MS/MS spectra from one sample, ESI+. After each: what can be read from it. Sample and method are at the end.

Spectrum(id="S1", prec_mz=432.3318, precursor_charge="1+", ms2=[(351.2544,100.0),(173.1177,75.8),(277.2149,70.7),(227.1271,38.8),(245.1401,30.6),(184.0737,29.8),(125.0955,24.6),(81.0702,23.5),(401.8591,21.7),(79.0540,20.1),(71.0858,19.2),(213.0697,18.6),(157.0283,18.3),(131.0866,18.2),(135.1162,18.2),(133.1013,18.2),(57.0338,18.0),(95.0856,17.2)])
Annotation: Low-mass fragments fit 173.1177 C9H17O3+, 133.1013 C10H13+, 95.0856 C7H11+, 81.0702 C6H9+, 79.0540 C6H7+, 71.0858 C5H11+, 57.0338 C3H5O+. RT 300 s.

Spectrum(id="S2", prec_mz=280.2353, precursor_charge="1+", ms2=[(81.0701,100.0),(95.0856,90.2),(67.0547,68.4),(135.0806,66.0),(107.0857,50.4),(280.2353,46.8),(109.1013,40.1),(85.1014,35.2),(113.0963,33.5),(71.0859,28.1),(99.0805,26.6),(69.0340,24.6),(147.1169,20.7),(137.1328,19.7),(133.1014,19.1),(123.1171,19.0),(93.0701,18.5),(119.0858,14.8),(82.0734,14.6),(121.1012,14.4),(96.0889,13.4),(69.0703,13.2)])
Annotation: Ion formula C18H31O2+; adduct and structure open. Class: Fatty Acyls. What was isolated is the M+1 isotope of that ion. (p = 0.98). RT 332 s.

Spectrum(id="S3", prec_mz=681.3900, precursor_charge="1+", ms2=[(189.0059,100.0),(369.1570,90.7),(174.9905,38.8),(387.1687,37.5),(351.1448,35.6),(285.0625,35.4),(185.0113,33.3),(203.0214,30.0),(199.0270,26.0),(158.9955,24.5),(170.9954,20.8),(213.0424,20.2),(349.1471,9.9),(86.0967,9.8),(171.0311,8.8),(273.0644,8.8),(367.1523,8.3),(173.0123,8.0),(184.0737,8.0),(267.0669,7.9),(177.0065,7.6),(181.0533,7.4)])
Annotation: Low-mass fragments fit 86.0967 C5H12N+. RT 337 s.

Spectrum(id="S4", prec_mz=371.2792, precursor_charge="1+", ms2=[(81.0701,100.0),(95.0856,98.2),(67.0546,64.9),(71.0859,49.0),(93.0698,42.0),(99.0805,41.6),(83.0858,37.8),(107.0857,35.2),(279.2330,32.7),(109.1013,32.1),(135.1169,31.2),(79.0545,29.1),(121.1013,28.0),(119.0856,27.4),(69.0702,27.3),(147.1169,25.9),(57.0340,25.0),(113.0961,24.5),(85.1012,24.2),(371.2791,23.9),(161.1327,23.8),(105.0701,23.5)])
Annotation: C21H39O5+; most likely C21H38O5 as [M+H]+. No structure assigned. (p = 0.72). RT 304 s.
Annotated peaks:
  57.0340 = C3H5O+
  67.0546 = C5H7+
  69.0702 = C5H9+
  71.0859 = C5H11+
  79.0545 = C6H7+
  81.0701 = C6H9+
  83.0858 = C6H11+
  85.1012 = C6H13+
  93.0698 = C7H9+
  95.0856 = C7H11+
  99.0805 = C6H11O+
  105.0701 = C8H9+
  107.0857 = C8H11+
  109.1013 = C8H13+
  113.0961 = C7H13O+
  119.0856 = C9H11+
  121.1013 = C9H13+
  135.1169 = C10H15+
  147.1169 = C11H15+
  161.1327 = C12H17+
  279.2330 = C18H31O2+ (C3H8O3 lost)
  371.2791 = C21H39O5+ precursor

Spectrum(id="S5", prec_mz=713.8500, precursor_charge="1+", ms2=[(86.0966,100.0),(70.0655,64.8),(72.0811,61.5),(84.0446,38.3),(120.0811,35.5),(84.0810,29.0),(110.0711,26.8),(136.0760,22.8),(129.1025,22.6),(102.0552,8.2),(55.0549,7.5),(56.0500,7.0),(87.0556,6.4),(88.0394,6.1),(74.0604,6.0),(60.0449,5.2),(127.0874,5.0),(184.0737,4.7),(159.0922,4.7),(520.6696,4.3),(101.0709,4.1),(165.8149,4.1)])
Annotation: Low-mass fragments fit 136.0760 C8H10NO+, 129.1025 C6H13N2O+, 120.0811 C8H10N+, 110.0711 C5H8N3+, 102.0552 C4H8NO2+, 88.0394 C3H6NO2+, 87.0556 C3H7N2O+, 86.0966 C5H12N+, 84.0810 C5H10N+, 84.0446 C4H6NO+, 74.0604 C3H8NO+, 72.0811 C4H10N+, 70.0655 C4H8N+, 60.0449 C2H6NO+, 56.0500 C3H6N+, 55.0549 C4H7+. Commonly read as 136.0760 (tyrosine immonium), 120.0811 (phenylalanine immonium), 110.0711 (histidine immonium), though other structures fit. RT 278 s.

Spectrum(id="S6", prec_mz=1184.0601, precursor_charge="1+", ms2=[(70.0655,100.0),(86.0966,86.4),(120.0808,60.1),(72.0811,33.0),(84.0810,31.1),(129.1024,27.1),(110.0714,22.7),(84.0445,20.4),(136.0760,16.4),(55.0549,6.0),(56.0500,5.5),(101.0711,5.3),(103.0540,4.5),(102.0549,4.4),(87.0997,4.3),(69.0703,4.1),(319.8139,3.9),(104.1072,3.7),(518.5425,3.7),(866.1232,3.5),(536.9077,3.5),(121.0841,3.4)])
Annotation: Low-mass fragments fit 136.0760 C8H10NO+, 129.1024 C6H13N2O+, 120.0808 C8H10N+, 110.0714 C5H8N3+, 101.0711 C4H9N2O+, 86.0966 C5H12N+, 84.0810 C5H10N+, 84.0445 C4H6NO+, 72.0811 C4H10N+, 70.0655 C4H8N+, 56.0500 C3H6N+, 55.0549 C4H7+. Commonly read as 136.0760 (tyrosine immonium), 120.0808 (phenylalanine immonium), 110.0714 (histidine immonium), though other structures fit. RT 284 s.

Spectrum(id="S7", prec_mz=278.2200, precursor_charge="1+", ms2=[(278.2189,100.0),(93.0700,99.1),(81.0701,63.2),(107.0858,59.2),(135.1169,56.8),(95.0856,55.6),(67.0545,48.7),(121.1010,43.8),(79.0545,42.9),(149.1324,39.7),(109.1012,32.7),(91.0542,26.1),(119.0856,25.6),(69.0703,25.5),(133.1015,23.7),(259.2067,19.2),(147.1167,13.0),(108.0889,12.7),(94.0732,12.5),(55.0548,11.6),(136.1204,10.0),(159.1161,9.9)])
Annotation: Best ion formula, uncertain: C18H29O2+. What was isolated is the M+1 isotope of that ion. (p = 0.89). RT 291 s.

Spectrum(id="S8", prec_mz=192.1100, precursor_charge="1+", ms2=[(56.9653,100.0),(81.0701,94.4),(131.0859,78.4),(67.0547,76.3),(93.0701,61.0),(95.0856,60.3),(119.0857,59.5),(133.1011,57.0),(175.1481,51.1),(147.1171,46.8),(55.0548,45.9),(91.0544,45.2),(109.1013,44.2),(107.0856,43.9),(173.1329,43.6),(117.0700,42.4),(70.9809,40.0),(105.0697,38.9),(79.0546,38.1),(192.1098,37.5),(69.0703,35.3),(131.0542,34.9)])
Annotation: Best ion formula, uncertain: C12H15O2+. What was isolated is the M+1 isotope of that ion. (p = 0.74). RT 308 s.

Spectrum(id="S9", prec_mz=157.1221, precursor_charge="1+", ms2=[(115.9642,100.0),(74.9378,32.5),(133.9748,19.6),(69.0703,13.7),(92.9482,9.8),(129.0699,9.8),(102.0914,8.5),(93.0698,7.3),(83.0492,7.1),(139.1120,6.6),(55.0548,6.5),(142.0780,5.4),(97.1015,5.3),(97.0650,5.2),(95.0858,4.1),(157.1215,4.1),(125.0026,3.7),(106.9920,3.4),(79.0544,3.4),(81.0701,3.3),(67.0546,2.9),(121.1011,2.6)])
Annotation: Ion formula C9H17O2+; adduct and structure open. A better scan would help confirm this. Much of the strong signal is not assigned to this ion. RT 281 s.

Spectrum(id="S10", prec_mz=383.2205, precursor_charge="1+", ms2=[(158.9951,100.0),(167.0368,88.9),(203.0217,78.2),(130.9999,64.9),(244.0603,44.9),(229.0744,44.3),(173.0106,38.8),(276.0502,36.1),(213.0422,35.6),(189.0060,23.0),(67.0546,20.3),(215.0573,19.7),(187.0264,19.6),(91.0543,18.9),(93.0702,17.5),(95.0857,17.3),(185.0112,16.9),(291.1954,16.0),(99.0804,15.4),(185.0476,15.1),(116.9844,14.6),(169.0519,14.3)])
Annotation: Best ion formula, uncertain: C22H32NaO4+. A better scan would help confirm this. Much of the strong signal is not assigned to this ion. RT 306 s.

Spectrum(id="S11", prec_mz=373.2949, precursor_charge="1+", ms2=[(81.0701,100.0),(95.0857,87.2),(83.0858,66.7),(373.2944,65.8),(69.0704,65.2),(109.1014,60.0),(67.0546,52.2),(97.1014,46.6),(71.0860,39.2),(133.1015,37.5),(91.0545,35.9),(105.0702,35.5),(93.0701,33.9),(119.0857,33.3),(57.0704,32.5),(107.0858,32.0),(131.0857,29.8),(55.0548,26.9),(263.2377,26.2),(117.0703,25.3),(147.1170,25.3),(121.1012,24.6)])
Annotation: A weak lead: MG 18:1;O, C21H40O5, [M+H]+. (p = 0.55). RT 330 s.
Annotated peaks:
  55.0548 = C4H7+
  57.0704 = C4H9+
  67.0546 = C5H7+
  69.0704 = C5H9+
  71.0860 = C5H11+
  81.0701 = C6H9+
  83.0858 = C6H11+
  91.0545 = C7H7+
  93.0701 = C7H9+
  95.0857 = C7H11+
  97.1014 = C7H13+
  105.0702 = C8H9+
  107.0858 = C8H11+
  109.1014 = C8H13+
  117.0703 = C9H9+
  119.0857 = C9H11+
  121.1012 = C9H13+
  131.0857 = C10H11+
  133.1015 = C10H13+
  147.1170 = C11H15+
  263.2377 = C18H31O+
  373.2944 = C21H41O5+ precursor

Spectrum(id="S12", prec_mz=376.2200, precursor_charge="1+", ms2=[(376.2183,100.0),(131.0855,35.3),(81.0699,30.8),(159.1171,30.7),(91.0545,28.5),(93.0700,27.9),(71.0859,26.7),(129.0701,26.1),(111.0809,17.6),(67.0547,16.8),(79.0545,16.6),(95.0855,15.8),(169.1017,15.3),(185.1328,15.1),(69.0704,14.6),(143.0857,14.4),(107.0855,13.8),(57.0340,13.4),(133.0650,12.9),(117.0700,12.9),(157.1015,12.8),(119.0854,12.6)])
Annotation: Low-mass fragments fit 169.1017 C13H13+, 159.1171 C12H15+, 157.1015 C12H13+, 143.0857 C11H11+, 131.0855 C10H11+, 129.0701 C10H9+, 119.0854 C9H11+, 117.0700 C9H9+, 111.0809 C7H11O+, 107.0855 C8H11+, 95.0855 C7H11+, 93.0700 C7H9+, 91.0545 C7H7+, 81.0699 C6H9+, 79.0545 C6H7+, 71.0859 C5H11+, 69.0704 C5H9+, 67.0547 C5H7+, 57.0340 C3H5O+. Commonly read as 91.0545 (benzyl or tropylium), though other structures fit. RT 332 s.

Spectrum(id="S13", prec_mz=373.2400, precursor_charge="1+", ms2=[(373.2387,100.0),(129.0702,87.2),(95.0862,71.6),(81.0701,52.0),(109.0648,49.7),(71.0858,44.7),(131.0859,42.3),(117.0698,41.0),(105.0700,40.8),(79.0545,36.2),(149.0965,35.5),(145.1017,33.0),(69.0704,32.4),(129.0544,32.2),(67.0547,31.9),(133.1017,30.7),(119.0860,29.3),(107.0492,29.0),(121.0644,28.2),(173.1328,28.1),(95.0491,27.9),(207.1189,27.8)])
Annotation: Candidate ion formulas, none certain: C20H37O4S+ 0.23. Low-mass fragments fit 173.1328 C13H17+, 149.0965 C10H13O+, 145.1017 C11H13+, 133.1017 C10H13+, 131.0859 C10H11+, 129.0702 C10H9+, 119.0860 C9H11+, 117.0698 C9H9+, 109.0648 C7H9O+, 107.0492 C7H7O+, 105.0700 C8H9+, 95.0862 C7H11+, 95.0491 C6H7O+, 81.0701 C6H9+, 79.0545 C6H7+, 71.0858 C5H11+, 69.0704 C5H9+, 67.0547 C5H7+. RT 302 s.

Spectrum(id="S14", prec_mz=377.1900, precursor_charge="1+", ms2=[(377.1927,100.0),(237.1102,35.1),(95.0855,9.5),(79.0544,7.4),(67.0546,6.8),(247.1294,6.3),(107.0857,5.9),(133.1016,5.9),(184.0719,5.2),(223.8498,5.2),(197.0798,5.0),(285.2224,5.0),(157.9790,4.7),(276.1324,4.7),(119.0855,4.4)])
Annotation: Low-mass fragments fit 133.1016 C10H13+, 119.0855 C9H11+, 107.0857 C8H11+, 95.0855 C7H11+, 79.0544 C6H7+, 67.0546 C5H7+. RT 314 s.

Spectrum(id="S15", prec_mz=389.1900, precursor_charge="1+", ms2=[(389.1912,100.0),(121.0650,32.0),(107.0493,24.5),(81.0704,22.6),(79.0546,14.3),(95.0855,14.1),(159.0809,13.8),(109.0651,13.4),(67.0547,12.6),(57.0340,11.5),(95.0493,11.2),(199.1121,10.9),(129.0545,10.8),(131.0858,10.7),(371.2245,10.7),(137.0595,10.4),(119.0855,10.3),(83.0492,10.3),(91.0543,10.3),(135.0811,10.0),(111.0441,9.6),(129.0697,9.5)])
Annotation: Candidate ion formulas, none certain: C21H29N2O3S+ 0.29. Low-mass fragments fit 135.0811 C9H11O+, 131.0858 C10H11+, 129.0697 C10H9+, 129.0545 C6H9O3+, 121.0650 C8H9O+, 119.0855 C9H11+, 111.0441 C6H7O2+, 109.0651 C7H9O+, 107.0493 C7H7O+, 95.0855 C7H11+, 95.0493 C6H7O+, 91.0543 C7H7+, 83.0492 C5H7O+, 81.0704 C6H9+, 79.0546 C6H7+, 67.0547 C5H7+, 57.0340 C3H5O+. Commonly read as 91.0543 (benzyl or tropylium), though other structures fit. RT 288 s.

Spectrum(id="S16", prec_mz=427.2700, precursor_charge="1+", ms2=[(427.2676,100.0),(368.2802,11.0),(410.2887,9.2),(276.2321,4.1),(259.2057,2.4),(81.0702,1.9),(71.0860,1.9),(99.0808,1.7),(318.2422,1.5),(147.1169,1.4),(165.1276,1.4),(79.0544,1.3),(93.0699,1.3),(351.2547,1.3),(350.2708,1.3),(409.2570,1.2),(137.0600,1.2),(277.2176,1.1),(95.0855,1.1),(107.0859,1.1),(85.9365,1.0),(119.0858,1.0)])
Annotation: Best ion formula, uncertain: C23H39O7+. This ion alone may not settle the call. RT 313 s.

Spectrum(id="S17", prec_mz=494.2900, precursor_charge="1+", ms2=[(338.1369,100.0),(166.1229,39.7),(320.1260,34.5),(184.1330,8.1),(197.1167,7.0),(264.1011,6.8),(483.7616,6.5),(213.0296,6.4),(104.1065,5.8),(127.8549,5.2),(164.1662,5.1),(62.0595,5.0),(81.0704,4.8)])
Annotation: Low-mass fragments fit 166.1229 C10H16NO+, 104.1065 C5H14NO+. RT 293 s.

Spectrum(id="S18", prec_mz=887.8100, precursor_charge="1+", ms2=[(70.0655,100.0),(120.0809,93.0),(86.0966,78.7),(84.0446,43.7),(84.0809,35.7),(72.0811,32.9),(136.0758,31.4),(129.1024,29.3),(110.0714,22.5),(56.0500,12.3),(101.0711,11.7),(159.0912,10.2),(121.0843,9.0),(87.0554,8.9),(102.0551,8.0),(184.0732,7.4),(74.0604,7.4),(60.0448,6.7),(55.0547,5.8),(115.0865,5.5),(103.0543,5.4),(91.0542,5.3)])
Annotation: Low-mass fragments fit 159.0912 C10H11N2+, 136.0758 C8H10NO+, 129.1024 C6H13N2O+, 120.0809 C8H10N+, 115.0865 C5H11N2O+, 110.0714 C5H8N3+, 103.0543 C8H7+, 102.0551 C4H8NO2+, 101.0711 C4H9N2O+, 91.0542 C7H7+, 87.0554 C3H7N2O+, 86.0966 C5H12N+, 84.0809 C5H10N+, 84.0446 C4H6NO+, 74.0604 C3H8NO+, 72.0811 C4H10N+, 70.0655 C4H8N+, 60.0448 C2H6NO+, 56.0500 C3H6N+, 55.0547 C4H7+. Commonly read as 136.0758 (tyrosine immonium), 120.0809 (phenylalanine immonium), 110.0714 (histidine immonium), though other structures fit. RT 311 s.

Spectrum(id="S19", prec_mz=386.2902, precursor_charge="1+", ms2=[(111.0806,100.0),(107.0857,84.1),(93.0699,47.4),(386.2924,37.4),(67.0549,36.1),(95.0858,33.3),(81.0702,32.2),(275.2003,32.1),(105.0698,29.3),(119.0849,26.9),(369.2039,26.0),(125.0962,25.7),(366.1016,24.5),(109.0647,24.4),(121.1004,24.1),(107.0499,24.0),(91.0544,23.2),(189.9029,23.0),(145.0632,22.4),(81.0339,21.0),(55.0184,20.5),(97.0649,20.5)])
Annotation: Best ion formula, uncertain: C21H40NO5+. (p = 0.70). RT 319 s.
Annotated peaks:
  55.0184 = C3H3O+
  67.0549 = C5H7+
  81.0339 = C5H5O+
  81.0702 = C6H9+
  91.0544 = C7H7+
  93.0699 = C7H9+
  95.0858 = C7H11+
  97.0649 = C6H9O+
  105.0698 = C8H9+
  107.0499 = C7H7O+
  107.0857 = C8H11+
  109.0647 = C7H9O+
  111.0806 = C7H11O+
  119.0849 = C9H11+
  121.1004 = C9H13+
  125.0962 = C8H13O+
  275.2003 = C18H27O2+
  386.2924 = C21H40NO5+ precursor

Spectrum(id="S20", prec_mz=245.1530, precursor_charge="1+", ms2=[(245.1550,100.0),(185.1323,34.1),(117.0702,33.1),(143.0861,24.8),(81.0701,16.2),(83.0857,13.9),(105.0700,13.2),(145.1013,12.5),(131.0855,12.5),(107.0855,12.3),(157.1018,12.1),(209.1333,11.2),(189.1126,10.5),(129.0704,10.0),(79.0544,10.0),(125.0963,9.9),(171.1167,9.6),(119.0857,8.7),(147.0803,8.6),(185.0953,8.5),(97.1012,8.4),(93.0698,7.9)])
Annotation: Neutral losses: C2H4O2 to 185.1323. Low-mass fragments fit 171.1167 C13H15+, 157.1018 C12H13+, 145.1013 C11H13+, 143.0861 C11H11+, 131.0855 C10H11+, 129.0704 C10H9+, 125.0963 C8H13O+, 119.0857 C9H11+, 117.0702 C9H9+, 107.0855 C8H11+, 105.0700 C8H9+, 97.1012 C7H13+, 93.0698 C7H9+, 83.0857 C6H11+, 81.0701 C6H9+, 79.0544 C6H7+. RT 288 s.

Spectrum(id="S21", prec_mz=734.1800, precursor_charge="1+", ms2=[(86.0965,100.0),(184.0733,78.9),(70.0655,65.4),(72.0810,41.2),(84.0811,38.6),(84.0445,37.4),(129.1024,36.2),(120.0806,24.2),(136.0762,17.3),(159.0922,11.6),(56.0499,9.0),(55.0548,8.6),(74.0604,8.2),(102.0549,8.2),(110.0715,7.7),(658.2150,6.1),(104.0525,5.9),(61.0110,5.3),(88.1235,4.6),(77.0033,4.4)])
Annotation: Low-mass fragments fit 159.0922 C10H11N2+, 136.0762 C8H10NO+, 129.1024 C6H13N2O+, 120.0806 C8H10N+, 110.0715 C5H8N3+, 102.0549 C4H8NO2+, 86.0965 C5H12N+, 84.0811 C5H10N+, 84.0445 C4H6NO+, 74.0604 C3H8NO+, 72.0810 C4H10N+, 70.0655 C4H8N+, 56.0499 C3H6N+, 55.0548 C4H7+. Commonly read as 136.0762 (tyrosine immonium), 120.0806 (phenylalanine immonium), 84.0811 (lysine or pipecolate immonium), though other structures fit. RT 294 s.

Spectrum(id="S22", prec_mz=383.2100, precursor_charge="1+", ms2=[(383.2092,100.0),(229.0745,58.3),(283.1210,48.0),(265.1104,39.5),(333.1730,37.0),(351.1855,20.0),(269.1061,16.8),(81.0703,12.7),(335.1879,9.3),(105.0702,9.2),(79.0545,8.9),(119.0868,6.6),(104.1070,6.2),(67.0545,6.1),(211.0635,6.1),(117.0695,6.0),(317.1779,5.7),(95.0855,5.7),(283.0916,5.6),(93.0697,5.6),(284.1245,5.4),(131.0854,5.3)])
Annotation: Low-mass fragments fit 131.0854 C10H11+, 117.0695 C9H9+, 105.0702 C8H9+, 104.1070 C5H14NO+, 95.0855 C7H11+, 93.0697 C7H9+, 81.0703 C6H9+, 79.0545 C6H7+, 67.0545 C5H7+. RT 297 s.

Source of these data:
Source: Mus musculus
Acquired on: Q Exactive
Preparation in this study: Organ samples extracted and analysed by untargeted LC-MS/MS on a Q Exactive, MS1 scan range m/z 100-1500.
Sex: female
Material: heart
Data set: ABX 3D Mouse Plates 22-28
Keywords: 3DMouse
Accession: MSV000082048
